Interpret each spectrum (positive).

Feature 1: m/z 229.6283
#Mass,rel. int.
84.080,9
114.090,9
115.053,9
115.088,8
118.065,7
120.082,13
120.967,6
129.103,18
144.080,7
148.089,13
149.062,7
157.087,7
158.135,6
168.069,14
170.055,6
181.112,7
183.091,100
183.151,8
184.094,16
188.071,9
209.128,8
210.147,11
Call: Not annotated. Retention time: 188 s.

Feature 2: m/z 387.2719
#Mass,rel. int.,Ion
84.078,9,
110.071,7,C5H8N3+
123.043,9,C7H7O2+
131.066,8,
139.111,7,
178.121,15,C9H17NNaO+
181.098,10,
195.090,6,
197.052,8,
204.130,9,
205.085,8,
205.130,100,C10H18N2NaO+
206.132,20,
211.066,9,
253.191,8,
258.926,8,
276.110,6,
287.172,8,C15H24N2NaO2+
298.860,8,
311.065,6,
313.204,17,
326.111,7,
Call: Tentative composition C20H36N4NaO2+. This scan alone may not settle the call. Retention time: 245 s.

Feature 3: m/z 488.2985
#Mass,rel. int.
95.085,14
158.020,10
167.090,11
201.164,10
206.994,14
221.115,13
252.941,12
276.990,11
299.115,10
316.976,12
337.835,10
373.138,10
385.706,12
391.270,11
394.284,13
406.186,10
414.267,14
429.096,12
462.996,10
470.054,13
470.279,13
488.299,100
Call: Tentative composition C26H43NNaO6+. This scan alone may not settle the call. Retention time: 283 s.

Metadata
MS platform: maXis
Study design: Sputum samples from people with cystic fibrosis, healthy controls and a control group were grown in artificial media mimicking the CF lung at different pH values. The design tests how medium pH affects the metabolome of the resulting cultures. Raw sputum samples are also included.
Run type: blank
Dataset: WinCF pH Experiments
